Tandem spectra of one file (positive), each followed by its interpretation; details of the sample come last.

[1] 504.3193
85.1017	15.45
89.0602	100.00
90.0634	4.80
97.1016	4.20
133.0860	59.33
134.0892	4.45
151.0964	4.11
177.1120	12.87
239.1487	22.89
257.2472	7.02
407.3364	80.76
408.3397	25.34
[M+NH4]+ of C22H46O9S; probably C12-alkyl-5-ethoxy-sulfate, CCCCCCCCCCCCOCCOCCOCCOCCOCCOS(=O)(=O)O or a near isomer. Class: Organic sulfuric acids and derivatives. Eluted at 319 s.
Annotated peaks: 407.3364: C22H47O6+ loss of H3NO3S; 257.2472: C16H33O2+; 239.1487: C10H23O6+; 177.1120: C8H17O4+; 151.0964: C6H15O4+; 97.1016: C7H13+; 89.0602: C4H9O2+; 85.1017: C6H13+
Ranked candidates for C22H46O9S [M+NH4]+: C12-alkyl-5-ethoxy-sulfate, CCCCCCCCCCCCOCCOCCOCCOCCOCCOS(=O)(=O)O, p=0.74; something else, p=0.26

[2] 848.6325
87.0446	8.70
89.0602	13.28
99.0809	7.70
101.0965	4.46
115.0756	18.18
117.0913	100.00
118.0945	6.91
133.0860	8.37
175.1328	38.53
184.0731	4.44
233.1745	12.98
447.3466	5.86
[M+NH4]+ of C42H86O15, probably CC(O)COC(C)COC(C)COC(C)COC(C)COC(C)COC(C)COC(C)COC(C)COC(C)COC(C)COC(C)COC(C)COC(C)CO. Eluted at 314 s.
Annotated peaks: 447.3466: C28H47O4+; 233.1745: C12H25O4+; 175.1328: C9H19O3+; 117.0913: C6H13O2+; 115.0756: C6H11O2+; 101.0965: C6H13O+; 99.0809: C6H11O+; 89.0602: C4H9O2+ (piece *COC(C)CO); 87.0446: C4H7O2+
Ranked candidates for C42H86O15 [M+NH4]+: CC(O)COC(C)COC(C)COC(C)COC(C)COC(C)COC(C)COC(C)COC(C)COC(C)COC(C)COC(C)COC(C)COC(C)CO, p=0.77; something else, p=0.23

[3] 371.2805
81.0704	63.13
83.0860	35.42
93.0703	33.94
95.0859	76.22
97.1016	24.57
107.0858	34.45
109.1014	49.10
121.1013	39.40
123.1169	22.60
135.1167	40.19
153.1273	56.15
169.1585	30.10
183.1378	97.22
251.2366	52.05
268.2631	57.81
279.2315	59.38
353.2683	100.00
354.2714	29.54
Ion C21H39O5+, likely [M+H]+ of C21H38O5; structure open. Eluted at 318 s.
Annotated peaks: 353.2683: C21H37O4+ loss of H2O; 279.2315: C18H31O2+ loss of C3H8O3; 251.2366: C17H31O+; 183.1378: C11H19O2+; 169.1585: C11H21O+; 153.1273: C10H17O+; 135.1167: C10H15+; 123.1169: C9H15+; 121.1013: C9H13+; 109.1014: C8H13+; 107.0858: C8H11+; 97.1016: C7H13+; 95.0859: C7H11+; 93.0703: C7H9+; 83.0860: C6H11+; 81.0704: C6H9+

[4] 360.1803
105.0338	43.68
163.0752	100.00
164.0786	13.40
[M+NH4]+ of C20H22O5; best candidate, uncertain: Di(propylene glycol) dibenzoate, CC(COCC(C)OC(=O)c1ccccc1)OC(=O)c1ccccc1. Eluted at 320 s.
Annotated peaks: 163.0752: C10H11O2+; 105.0338: C7H5O+
Ranked candidates for C20H22O5 [M+NH4]+: Di(propylene glycol) dibenzoate, CC(COCC(C)OC(=O)c1ccccc1)OC(=O)c1ccccc1, p=0.63; 2-(2-benzoyloxypropoxy)propyl benzoate, CC(COC(=O)c1ccccc1)OCC(C)OC(=O)c1ccccc1, p=0.14; 2-(1-benzoyloxypropan-2-yloxy)propyl benzoate, CC(COC(=O)c1ccccc1)OC(C)COC(=O)c1ccccc1, p=0.06; 3-(3-benzoyloxypropoxy)propyl benzoate, O=C(OCCCOCCCOC(=O)c1ccccc1)c1ccccc1, p=0.04; something else, p=0.13

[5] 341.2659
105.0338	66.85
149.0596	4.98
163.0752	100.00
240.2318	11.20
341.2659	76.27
Ion formula C18H38NaO4+; adduct and structure open. This ion alone may not settle the call. Eluted at 317 s.

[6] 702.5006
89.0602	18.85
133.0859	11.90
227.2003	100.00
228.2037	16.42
[M+NH4]+ of C34H68O13; probably CCCCCCCCCCCC(=O)OCCOCCOCCOCCOCCOCCOCCOCCOCCOCCOCCO or a near isomer. Eluted at 321 s.
Annotated peaks: 227.2003: C14H27O2+; 89.0602: C4H9O2+
Ranked candidates for C34H68O13 [M+NH4]+: CCCCCCCCCCCC(=O)OCCOCCOCCOCCOCCOCCOCCOCCOCCOCCOCCO, p=0.75; something else, p=0.25

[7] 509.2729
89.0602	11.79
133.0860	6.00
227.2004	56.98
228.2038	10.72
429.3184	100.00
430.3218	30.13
[M+Na]+ of C22H46O9S; a weak lead is C12-alkyl-5-ethoxy-sulfate, CCCCCCCCCCCCOCCOCCOCCOCCOCCOS(=O)(=O)O or something close to it. Class: Organic sulfuric acids and derivatives. Eluted at 322 s.
Annotated peaks: 429.3184: C22H46NaO6+ loss of SO3; 227.2004: C14H27O2+; 89.0602: C4H9O2+
Ranked candidates for C22H46O9S [M+Na]+: C12-alkyl-5-ethoxy-sulfate, CCCCCCCCCCCCOCCOCCOCCOCCOCCOS(=O)(=O)O, p=0.65; something else, p=0.35

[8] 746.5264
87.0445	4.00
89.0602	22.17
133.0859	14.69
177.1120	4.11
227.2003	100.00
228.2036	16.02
[M+NH4]+ of C36H72O14; probably CCCCCCCCCCCC(=O)OCCOCCOCCOCCOCCOCCOCCOCCOCCOCCOCCOCCO or a near isomer. Eluted at 321 s.
Annotated peaks: 227.2003: C14H27O2+; 177.1120: C8H17O4+; 89.0602: C4H9O2+; 87.0445: C4H7O2+
Ranked candidates for C36H72O14 [M+NH4]+: CCCCCCCCCCCC(=O)OCCOCCOCCOCCOCCOCCOCCOCCOCCOCCOCCOCCO, p=0.71; something else, p=0.29

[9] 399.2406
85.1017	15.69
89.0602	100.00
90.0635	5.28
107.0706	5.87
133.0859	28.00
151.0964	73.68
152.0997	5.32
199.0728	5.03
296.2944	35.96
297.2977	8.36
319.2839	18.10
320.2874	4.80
[M+H]+ of C18H38O7S; a weak lead is 2-[2-(2-dodecoxyethoxy)ethoxy]ethyl hydrogen sulfate, CCCCCCCCCCCCOCCOCCOCCOS(=O)(=O)O or something close to it. Eluted at 317 s.
Annotated peaks: 319.2839: C18H39O4+ loss of SO3; 151.0964: C6H15O4+; 107.0706: C4H11O3+; 89.0602: C4H9O2+; 85.1017: C6H13+
Ranked candidates for C18H38O7S [M+H]+: 2-[2-(2-dodecoxyethoxy)ethoxy]ethyl hydrogen sulfate, CCCCCCCCCCCCOCCOCCOCCOS(=O)(=O)O, p=0.63; something else, p=0.37

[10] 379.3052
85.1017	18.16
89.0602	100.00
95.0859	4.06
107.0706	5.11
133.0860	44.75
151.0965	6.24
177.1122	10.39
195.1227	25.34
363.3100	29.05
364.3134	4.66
[M+H]+ of C20H42O6; a weak lead is 2-[2-[2-[2-(2-decoxyethoxy)ethoxy]ethoxy]ethoxy]ethanol, CCCCCCCCCCOCCOCCOCCOCCOCCO or something close to it. Eluted at 316 s.
Annotated peaks: 195.1227: C8H19O5+; 177.1122: C8H17O4+; 151.0965: C6H15O4+; 107.0706: C4H11O3+; 95.0859: C7H11+; 89.0602: C4H9O2+; 85.1017: C6H13+
Ranked candidates for C20H42O6 [M+H]+: 2-[2-[2-[2-(2-decoxyethoxy)ethoxy]ethoxy]ethoxy]ethanol, CCCCCCCCCCOCCOCCOCCOCCOCCO, p=0.61; CCCCCCC(C)CCOCCOCCOCCOCCOCCO, p=0.06; something else, p=0.33

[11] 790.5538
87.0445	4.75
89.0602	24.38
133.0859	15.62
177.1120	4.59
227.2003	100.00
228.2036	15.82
[M+NH4]+ of C38H76O15; probably CCCCCCCCCCCC(=O)OCCOCCOCCOCCOCCOCCOCCOCCOCCOCCOCCOCCOCCO or a near isomer. Eluted at 320 s.
Annotated peaks: 227.2003: C14H27O2+; 177.1120: C8H17O4+; 89.0602: C4H9O2+; 87.0445: C4H7O2+
Ranked candidates for C38H76O15 [M+NH4]+: CCCCCCCCCCCC(=O)OCCOCCOCCOCCOCCOCCOCCOCCOCCOCCOCCOCCOCCO, p=0.73; something else, p=0.27

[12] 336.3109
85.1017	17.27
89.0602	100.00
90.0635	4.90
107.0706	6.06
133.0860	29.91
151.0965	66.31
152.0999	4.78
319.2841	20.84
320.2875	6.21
[M+NH4]+ of C18H38O4; probably Triethylene Glycol Monododecyl Ether, CCCCCCCCCCCCOCCOCCOCCO or a near isomer. Eluted at 317 s.
Annotated peaks: 319.2841: C18H39O4+ loss of NH3; 151.0965: C6H15O4+; 107.0706: C4H11O3+; 85.1017: C6H13+
Ranked candidates for C18H38O4 [M+NH4]+: Triethylene Glycol Monododecyl Ether, CCCCCCCCCCCCOCCOCCOCCO, p=0.72; 2-[2-[2-(10-methylundecoxy)ethoxy]ethoxy]ethanol, CC(C)CCCCCCCCCOCCOCCOCCO, p=0.06; 2-[2-[2-(3-methylundecoxy)ethoxy]ethoxy]ethanol, CCCCCCCCC(C)CCOCCOCCOCCO, p=0.05; 2-[2-[2-(9-methylundecoxy)ethoxy]ethoxy]ethanol, CCC(C)CCCCCCCCOCCOCCOCCO, p=0.04; 2-[2-[2-(5-methylundecoxy)ethoxy]ethoxy]ethanol, CCCCCCC(C)CCCCOCCOCCOCCO, p=0.03; something else, p=0.10

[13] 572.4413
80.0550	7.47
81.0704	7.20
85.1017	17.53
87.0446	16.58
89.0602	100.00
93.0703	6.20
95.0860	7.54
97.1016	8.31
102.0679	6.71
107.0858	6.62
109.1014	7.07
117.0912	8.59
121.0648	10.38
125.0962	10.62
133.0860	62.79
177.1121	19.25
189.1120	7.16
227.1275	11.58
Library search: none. No formula scored well. Fragments with one fitting formula: 125.0962 C8H13O+, 121.0648 C8H9O+, 117.0912 C6H13O2+, 109.1014 C8H13+, 107.0858 C8H11+, 97.1016 C7H13+, 95.0860 C7H11+, 93.0703 C7H9+, 89.0602 C4H9O2+, 87.0446 C4H7O2+, 85.1017 C6H13+, 81.0704 C6H9+. Often a marker: 89.0602 (polyethylene glycol unit); isomers are possible. Eluted at 316 s.

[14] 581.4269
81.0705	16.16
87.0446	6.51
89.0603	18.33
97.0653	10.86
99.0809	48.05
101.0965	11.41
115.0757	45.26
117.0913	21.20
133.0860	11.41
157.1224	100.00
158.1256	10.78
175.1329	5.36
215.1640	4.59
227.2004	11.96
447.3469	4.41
Ion C30H61O10+, likely [M+H]+ of C30H60O10; structure open. Eluted at 314 s.
Annotated peaks: 447.3469: C28H47O4+; 227.2004: C14H27O2+; 215.1640: C12H23O3+; 175.1329: C9H19O3+; 157.1224: C9H17O2+; 117.0913: C6H13O2+; 115.0757: C6H11O2+; 101.0965: C6H13O+; 99.0809: C6H11O+; 97.0653: C6H9O+; 89.0603: C4H9O2+; 87.0446: C4H7O2+; 81.0705: C6H9+
Ranked candidates for C30H60O10 [M+H]+: C=CCOCC(C)OCC(C)OCC(C)OCC(C)OCC(C)OCC(C)OCC(C)OCC(C)OCC(C)O (in silico), p=0.06; 1,5,9,13,17,21,25,29,33,37-decaoxacyclotetracontane, C1COCCCOCCCOCCCOCCCOCCCOCCCOCCCOCCCOCCCOC1, p=0.05; something else, p=0.89

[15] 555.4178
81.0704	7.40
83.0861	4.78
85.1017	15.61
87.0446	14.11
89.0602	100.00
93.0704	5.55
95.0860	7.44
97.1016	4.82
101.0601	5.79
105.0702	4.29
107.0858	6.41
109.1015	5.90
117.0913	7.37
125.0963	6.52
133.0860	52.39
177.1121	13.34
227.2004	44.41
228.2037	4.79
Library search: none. No formula scored well. Fragments with one fitting formula: 125.0963 C8H13O+, 117.0913 C6H13O2+, 109.1015 C8H13+, 107.0858 C8H11+, 101.0601 C5H9O2+, 95.0860 C7H11+, 93.0704 C7H9+, 89.0602 C4H9O2+, 87.0446 C4H7O2+, 85.1017 C6H13+, 81.0704 C6H9+. Often a marker: 89.0602 (polyethylene glycol unit); isomers are possible. Eluted at 314 s.

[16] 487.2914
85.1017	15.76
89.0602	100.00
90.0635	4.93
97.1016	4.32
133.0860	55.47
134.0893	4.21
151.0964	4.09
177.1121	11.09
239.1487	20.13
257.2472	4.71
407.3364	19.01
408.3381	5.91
[M+H]+ of C22H46O9S; a weak lead is C12-alkyl-5-ethoxy-sulfate, CCCCCCCCCCCCOCCOCCOCCOCCOCCOS(=O)(=O)O or something close to it. Eluted at 320 s.
Annotated peaks: 407.3364: C22H47O6+ loss of SO3; 257.2472: C16H33O2+; 239.1487: C10H23O6+; 177.1121: C8H17O4+; 151.0964: C6H15O4+; 97.1016: C7H13+; 89.0602: C4H9O2+; 85.1017: C6H13+
Ranked candidates for C22H46O9S [M+H]+: C12-alkyl-5-ethoxy-sulfate, CCCCCCCCCCCCOCCOCCOCCOCCOCCOS(=O)(=O)O, p=0.62; something else, p=0.38

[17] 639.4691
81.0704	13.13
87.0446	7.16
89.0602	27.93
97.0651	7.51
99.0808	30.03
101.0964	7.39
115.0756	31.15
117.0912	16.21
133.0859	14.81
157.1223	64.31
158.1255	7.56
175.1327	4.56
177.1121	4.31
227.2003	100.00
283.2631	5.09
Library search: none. Tentative formulas, best first: C33H67O11+, score 0.42. Fragments with one fitting formula: 117.0912 C6H13O2+, 115.0756 C6H11O2+, 101.0964 C6H13O+, 99.0808 C6H11O+, 97.0651 C6H9O+, 89.0602 C4H9O2+, 87.0446 C4H7O2+, 81.0704 C6H9+. Often a marker: 89.0602 (polyethylene glycol unit); isomers are possible. Eluted at 321 s.

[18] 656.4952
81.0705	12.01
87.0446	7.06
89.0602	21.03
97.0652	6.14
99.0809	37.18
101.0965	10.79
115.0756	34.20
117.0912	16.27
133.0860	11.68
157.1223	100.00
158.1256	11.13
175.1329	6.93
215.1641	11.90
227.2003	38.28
Ion C33H70NO11+, likely [M+NH4]+ of C33H66O11; structure open. Eluted at 320 s.
Annotated peaks: 227.2003: C14H27O2+; 215.1641: C12H23O3+; 175.1329: C9H19O3+; 157.1223: C9H17O2+; 117.0912: C6H13O2+; 115.0756: C6H11O2+; 101.0965: C6H13O+; 99.0809: C6H11O+; 97.0652: C6H9O+; 89.0602: C4H9O2+; 87.0446: C4H7O2+; 81.0705: C6H9+
Ranked candidates for C33H66O11 [M+NH4]+: C=CCOCC(C)OCC(C)OCC(C)OCC(C)OCC(C)OCC(C)OCC(C)OCC(C)OCC(C)OCC(C)O (in silico), p=0.15; C=CCOC(C)COC(C)COC(C)COC(C)COC(C)COC(C)COC(C)COC(C)COC(C)COC(C)CO (in silico), p=0.05; something else, p=0.80

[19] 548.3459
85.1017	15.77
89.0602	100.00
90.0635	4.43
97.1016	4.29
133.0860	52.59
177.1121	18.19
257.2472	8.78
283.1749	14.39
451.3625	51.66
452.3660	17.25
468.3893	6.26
[M+NH4]+ of C24H50O10S; a weak lead is CCCCCCCCCCCCOCCOCCOCCOCCOCCOCCOS(=O)(=O)O or something close to it. Eluted at 322 s.
Annotated peaks: 451.3625: C24H51O7+ loss of H3NO3S; 283.1749: C12H27O7+; 257.2472: C16H33O2+; 177.1121: C8H17O4+; 97.1016: C7H13+; 89.0602: C4H9O2+; 85.1017: C6H13+
Ranked candidates for C24H50O10S [M+NH4]+: CCCCCCCCCCCCOCCOCCOCCOCCOCCOCCOS(=O)(=O)O, p=0.70; something else, p=0.30

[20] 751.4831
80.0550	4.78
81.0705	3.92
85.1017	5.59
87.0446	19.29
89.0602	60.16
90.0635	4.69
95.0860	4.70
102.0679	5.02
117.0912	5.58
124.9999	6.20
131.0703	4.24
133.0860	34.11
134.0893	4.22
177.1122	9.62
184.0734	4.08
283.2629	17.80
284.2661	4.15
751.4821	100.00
[M+Na]+ of C36H72O14; a weak lead is CCCCCCCCCCCC(=O)OCCOCCOCCOCCOCCOCCOCCOCCOCCOCCOCCOCCO or something close to it. This ion alone may not settle the call. Eluted at 322 s.
Annotated peaks: 751.4821: C36H72NaO14+ precursor; 283.2629: C18H35O2+; 177.1122: C8H17O4+; 131.0703: C6H11O3+; 117.0912: C6H13O2+; 95.0860: C7H11+; 89.0602: C4H9O2+; 87.0446: C4H7O2+; 85.1017: C6H13+; 81.0705: C6H9+

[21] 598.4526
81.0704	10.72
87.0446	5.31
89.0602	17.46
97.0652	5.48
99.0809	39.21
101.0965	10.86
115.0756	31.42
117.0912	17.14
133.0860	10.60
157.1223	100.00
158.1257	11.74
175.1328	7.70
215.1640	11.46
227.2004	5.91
Ion C30H64NO10+, likely [M+NH4]+ of C30H60O10; structure open. Eluted at 314 s.
Annotated peaks: 227.2004: C14H27O2+; 215.1640: C12H23O3+; 175.1328: C9H19O3+; 157.1223: C9H17O2+; 117.0912: C6H13O2+; 115.0756: C6H11O2+; 101.0965: C6H13O+; 99.0809: C6H11O+; 97.0652: C6H9O+; 89.0602: C4H9O2+; 87.0446: C4H7O2+; 81.0704: C6H9+
Ranked candidates for C30H60O10 [M+NH4]+: C=CCOCC(C)OCC(C)OCC(C)OCC(C)OCC(C)OCC(C)OCC(C)OCC(C)OCC(C)O (in silico), p=0.16; C=CCOC(C)COC(C)COC(C)COC(C)COC(C)COC(C)COC(C)COC(C)COC(C)CO (in silico), p=0.04; 1,5,9,13,17,21,25,29,33,37-decaoxacyclotetracontane, C1COCCCOCCCOCCCOCCCOCCCOCCCOCCCOCCCOCCCOC1, p=0.03; something else, p=0.77

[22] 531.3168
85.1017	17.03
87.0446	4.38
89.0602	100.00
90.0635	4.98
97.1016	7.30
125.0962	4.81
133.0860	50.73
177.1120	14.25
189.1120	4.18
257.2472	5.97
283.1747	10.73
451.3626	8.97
[M+H]+ of C24H50O10S; a weak lead is CCCCCCCCCCCCOCCOCCOCCOCCOCCOCCOS(=O)(=O)O or something close to it. Eluted at 322 s.
Annotated peaks: 451.3626: C24H51O7+ loss of SO3; 283.1747: C12H27O7+; 257.2472: C16H33O2+; 189.1120: C9H17O4+; 177.1120: C8H17O4+; 125.0962: C8H13O+; 97.1016: C7H13+; 89.0602: C4H9O2+; 87.0446: C4H7O2+; 85.1017: C6H13+
Ranked candidates for C24H50O10S [M+H]+: CCCCCCCCCCCCOCCOCCOCCOCCOCCOCCOS(=O)(=O)O, p=0.60; something else, p=0.40

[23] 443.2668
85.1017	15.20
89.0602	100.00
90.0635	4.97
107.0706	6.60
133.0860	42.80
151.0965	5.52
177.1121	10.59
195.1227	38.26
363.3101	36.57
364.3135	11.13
[M+H]+ of C20H42O8S; probably CCCCCCCCCCCCOCCOCCOCCOCCOS(=O)(=O)O or a near isomer. Eluted at 319 s.
Annotated peaks: 363.3101: C20H43O5+ loss of SO3; 195.1227: C8H19O5+; 177.1121: C8H17O4+; 151.0965: C6H15O4+; 107.0706: C4H11O3+; 89.0602: C4H9O2+; 85.1017: C6H13+
Ranked candidates for C20H42O8S [M+H]+: CCCCCCCCCCCCOCCOCCOCCOCCOS(=O)(=O)O, p=0.73; something else, p=0.27

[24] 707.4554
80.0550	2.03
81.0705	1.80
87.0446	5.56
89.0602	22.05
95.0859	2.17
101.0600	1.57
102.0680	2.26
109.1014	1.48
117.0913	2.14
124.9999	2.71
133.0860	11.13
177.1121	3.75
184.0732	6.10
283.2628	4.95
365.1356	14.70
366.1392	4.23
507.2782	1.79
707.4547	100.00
[M+Na]+ of C34H68O13; probably CCCCCCCCCCCC(=O)OCCOCCOCCOCCOCCOCCOCCOCCOCCOCCOCCO or a near isomer. This ion alone may not settle the call. Eluted at 321 s.
Annotated peaks: 707.4547: C34H68NaO13+ precursor; 507.2782: C22H44NaO11+; 283.2628: C18H35O2+; 184.0732: C9H12O4+•; 177.1121: C8H17O4+; 117.0913: C6H13O2+; 109.1014: C8H13+; 101.0600: C5H9O2+; 95.0859: C7H11+; 89.0602: C4H9O2+; 87.0446: C4H7O2+; 81.0705: C6H9+

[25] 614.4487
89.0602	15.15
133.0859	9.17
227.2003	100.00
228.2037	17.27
[M+NH4]+ of C30H60O11; a weak lead is CCCCCCCCCCCC(=O)OCCOCCOCCOCCOCCOCCOCCOCCOCCO or something close to it. Eluted at 323 s.
Annotated peaks: 227.2003: C14H27O2+; 89.0602: C4H9O2+
Ranked candidates for C30H60O11 [M+NH4]+: CCCCCCCCCCCC(=O)OCCOCCOCCOCCOCCOCCOCCOCCOCCO, p=0.61; something else, p=0.39

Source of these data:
Source given for the study: environmental samples
Acquired on: Q Exactive
Study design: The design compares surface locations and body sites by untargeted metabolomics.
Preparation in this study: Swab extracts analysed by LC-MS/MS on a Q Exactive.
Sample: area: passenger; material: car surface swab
Title: MS Human habitat Group 3
